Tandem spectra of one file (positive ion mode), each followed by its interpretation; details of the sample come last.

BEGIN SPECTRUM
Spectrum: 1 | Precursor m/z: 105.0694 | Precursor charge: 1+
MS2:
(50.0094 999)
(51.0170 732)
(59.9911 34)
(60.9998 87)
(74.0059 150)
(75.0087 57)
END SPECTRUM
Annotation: The ion is C8H9+. Some main peaks are unassigned, so the spectrum may be mixed. Eluted at 2.1 min.

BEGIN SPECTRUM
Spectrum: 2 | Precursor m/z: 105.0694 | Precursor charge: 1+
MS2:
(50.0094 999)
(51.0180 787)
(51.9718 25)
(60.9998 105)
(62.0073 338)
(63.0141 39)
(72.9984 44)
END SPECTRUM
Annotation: The ion is C8H9+. Some main peaks are unassigned, so the spectrum may be mixed. Eluted at 2.1 min.

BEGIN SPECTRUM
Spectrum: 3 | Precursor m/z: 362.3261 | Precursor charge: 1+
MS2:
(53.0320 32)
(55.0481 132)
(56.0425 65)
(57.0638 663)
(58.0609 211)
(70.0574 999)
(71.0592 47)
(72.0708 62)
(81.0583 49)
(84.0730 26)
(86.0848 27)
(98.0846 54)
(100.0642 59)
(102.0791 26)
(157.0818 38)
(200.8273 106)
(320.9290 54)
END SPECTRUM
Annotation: Best ion formula, uncertain: C20H44NO4+. This scan alone may not settle the call. Some main peaks are unassigned, so the spectrum may be mixed. Eluted at 2.0 min.

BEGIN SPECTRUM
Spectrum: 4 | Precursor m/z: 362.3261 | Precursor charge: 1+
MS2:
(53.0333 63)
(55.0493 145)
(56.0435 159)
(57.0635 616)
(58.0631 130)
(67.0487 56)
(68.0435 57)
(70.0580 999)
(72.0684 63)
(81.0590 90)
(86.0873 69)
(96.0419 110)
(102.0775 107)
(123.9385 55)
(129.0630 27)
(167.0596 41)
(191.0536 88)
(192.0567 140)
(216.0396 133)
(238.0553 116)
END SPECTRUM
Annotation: Best ion formula, uncertain: C20H44NO4+. This scan alone may not settle the call. Some main peaks are unassigned, so the spectrum may be mixed. Eluted at 2.1 min.

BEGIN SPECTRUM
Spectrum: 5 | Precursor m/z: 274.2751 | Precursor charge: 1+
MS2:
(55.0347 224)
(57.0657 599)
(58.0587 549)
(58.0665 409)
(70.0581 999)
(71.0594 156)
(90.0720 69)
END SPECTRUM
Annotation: The ion is C16H36NO2+. This scan alone may not settle the call. Some main peaks are unassigned, so the spectrum may be mixed. Eluted at 2.0 min.

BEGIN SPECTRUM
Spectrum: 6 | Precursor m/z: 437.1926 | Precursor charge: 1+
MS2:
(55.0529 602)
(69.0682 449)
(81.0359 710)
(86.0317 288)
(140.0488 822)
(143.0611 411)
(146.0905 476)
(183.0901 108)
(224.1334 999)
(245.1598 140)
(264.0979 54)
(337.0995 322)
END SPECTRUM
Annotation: Best ion formula, uncertain: C24H30NaO6+. This scan alone may not settle the call. Some main peaks are unassigned, so the spectrum may be mixed. Eluted at 2.2 min.

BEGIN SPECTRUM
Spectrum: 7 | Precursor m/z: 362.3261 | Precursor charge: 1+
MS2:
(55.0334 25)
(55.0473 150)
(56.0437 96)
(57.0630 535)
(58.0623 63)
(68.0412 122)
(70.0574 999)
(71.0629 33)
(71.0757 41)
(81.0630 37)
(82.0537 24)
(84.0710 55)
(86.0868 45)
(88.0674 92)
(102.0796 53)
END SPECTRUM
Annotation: Best ion formula, uncertain: C20H44NO4+. This scan alone may not settle the call. Some main peaks are unassigned, so the spectrum may be mixed. Eluted at 2.0 min.

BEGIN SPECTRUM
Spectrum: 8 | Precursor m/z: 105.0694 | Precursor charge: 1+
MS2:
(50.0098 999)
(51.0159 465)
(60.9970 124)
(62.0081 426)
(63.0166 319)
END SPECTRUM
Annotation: The ion is C8H9+. Some main peaks are unassigned, so the spectrum may be mixed. Eluted at 2.1 min.

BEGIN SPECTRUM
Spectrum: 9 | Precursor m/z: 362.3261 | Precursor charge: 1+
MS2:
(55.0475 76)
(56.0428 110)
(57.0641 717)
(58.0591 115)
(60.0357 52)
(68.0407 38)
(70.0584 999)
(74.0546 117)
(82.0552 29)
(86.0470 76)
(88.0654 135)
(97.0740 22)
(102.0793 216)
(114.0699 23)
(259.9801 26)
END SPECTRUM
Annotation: Best ion formula, uncertain: C20H44NO4+. This scan alone may not settle the call. Some main peaks are unassigned, so the spectrum may be mixed. Eluted at 2.0 min.

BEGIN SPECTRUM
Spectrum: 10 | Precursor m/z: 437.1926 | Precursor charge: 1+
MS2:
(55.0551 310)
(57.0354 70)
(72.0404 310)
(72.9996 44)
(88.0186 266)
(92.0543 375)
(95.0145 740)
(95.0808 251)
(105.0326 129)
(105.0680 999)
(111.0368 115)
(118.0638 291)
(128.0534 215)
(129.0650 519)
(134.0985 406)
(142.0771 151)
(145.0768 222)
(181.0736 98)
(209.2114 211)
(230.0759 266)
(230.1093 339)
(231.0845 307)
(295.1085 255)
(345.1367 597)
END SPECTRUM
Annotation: Best ion formula, uncertain: C24H30NaO6+. This scan alone may not settle the call. Eluted at 2.2 min.

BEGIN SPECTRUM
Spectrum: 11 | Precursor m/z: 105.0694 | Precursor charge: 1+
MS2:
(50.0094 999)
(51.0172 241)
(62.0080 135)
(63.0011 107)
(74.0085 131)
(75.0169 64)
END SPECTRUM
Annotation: The ion is C8H9+. Some main peaks are unassigned, so the spectrum may be mixed. Eluted at 2.1 min.

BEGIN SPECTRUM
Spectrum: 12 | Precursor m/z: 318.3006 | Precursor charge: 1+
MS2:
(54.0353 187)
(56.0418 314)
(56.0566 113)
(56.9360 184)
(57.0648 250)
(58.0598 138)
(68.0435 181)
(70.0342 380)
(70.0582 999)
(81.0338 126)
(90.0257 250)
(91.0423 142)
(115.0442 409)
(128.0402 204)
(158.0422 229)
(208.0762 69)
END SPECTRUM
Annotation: Best ion formula, uncertain: C18H40NO3+. This scan alone may not settle the call. Some main peaks are unassigned, so the spectrum may be mixed. Eluted at 2.1 min.

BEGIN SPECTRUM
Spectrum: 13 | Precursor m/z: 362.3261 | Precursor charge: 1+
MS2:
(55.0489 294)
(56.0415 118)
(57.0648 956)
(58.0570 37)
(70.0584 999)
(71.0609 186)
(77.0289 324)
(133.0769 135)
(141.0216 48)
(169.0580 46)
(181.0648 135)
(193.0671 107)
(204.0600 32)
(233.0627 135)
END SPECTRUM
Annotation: Best ion formula, uncertain: C20H44NO4+. This scan alone may not settle the call. Some main peaks are unassigned, so the spectrum may be mixed. Eluted at 2.1 min.

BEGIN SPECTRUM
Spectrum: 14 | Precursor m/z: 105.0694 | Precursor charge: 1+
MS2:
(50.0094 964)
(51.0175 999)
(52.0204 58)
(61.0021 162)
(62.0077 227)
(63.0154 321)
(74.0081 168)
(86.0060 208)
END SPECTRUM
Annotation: The ion is C8H9+. Some main peaks are unassigned, so the spectrum may be mixed. Eluted at 2.1 min.

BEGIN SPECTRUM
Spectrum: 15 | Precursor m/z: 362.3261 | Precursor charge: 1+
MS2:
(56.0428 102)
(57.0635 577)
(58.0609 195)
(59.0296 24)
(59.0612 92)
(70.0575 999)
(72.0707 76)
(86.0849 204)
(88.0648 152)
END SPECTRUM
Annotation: Best ion formula, uncertain: C20H44NO4+. This scan alone may not settle the call. Some main peaks are unassigned, so the spectrum may be mixed. Eluted at 2.0 min.

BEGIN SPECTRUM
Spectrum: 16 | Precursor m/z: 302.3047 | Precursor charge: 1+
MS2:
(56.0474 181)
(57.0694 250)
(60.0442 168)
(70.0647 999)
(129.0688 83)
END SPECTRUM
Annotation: C18H40NO2+; most likely C18H39NO2 as [M+H]+. No structure assigned. Likely class: Fatty Acyls. Eluted at 2.3 min.
Annotated peaks: 70.0647: C4H8N+; 60.0442: C2H6NO+; 57.0694: C4H9+
Possible structures (probability): 2,2'-(Tetradecylimino)diethanol, CCCCCCCCCCCCCCN(CCO)CCO as [M+H]+ 0.25; ethyl hexadecanoate, CCCCCCCCCCCCCCCC(=O)OCC as [M+NH4]+ 0.08; Hexyl laurate, CCCCCCCCCCCC(=O)OCCCCCC as [M+NH4]+ 0.04; something else 0.63

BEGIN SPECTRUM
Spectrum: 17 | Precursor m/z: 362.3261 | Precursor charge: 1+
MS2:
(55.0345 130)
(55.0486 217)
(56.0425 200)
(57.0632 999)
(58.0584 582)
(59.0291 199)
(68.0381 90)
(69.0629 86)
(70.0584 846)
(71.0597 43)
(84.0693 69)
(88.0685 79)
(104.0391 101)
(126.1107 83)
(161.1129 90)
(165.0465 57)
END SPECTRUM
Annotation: Best ion formula, uncertain: C20H44NO4+. This scan alone may not settle the call. Some main peaks are unassigned, so the spectrum may be mixed. Eluted at 2.0 min.

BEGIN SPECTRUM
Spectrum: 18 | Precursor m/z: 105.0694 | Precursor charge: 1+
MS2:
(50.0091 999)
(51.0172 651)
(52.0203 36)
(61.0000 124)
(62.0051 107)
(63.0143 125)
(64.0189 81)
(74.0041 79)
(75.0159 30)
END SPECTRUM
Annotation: The ion is C8H9+. Some main peaks are unassigned, so the spectrum may be mixed. Eluted at 2.1 min.

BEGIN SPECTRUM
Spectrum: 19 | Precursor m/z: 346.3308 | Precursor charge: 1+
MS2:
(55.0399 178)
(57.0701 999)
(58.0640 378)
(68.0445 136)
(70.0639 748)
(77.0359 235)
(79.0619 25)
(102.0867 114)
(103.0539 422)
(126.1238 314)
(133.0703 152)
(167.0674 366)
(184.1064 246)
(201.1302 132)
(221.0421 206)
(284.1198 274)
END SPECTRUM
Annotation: Best ion formula, uncertain: C20H44NO3+. Eluted at 2.3 min.

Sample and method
Species: Antarctic bacteria
MS platform: Agilent QTOF
Medium: M2
Project: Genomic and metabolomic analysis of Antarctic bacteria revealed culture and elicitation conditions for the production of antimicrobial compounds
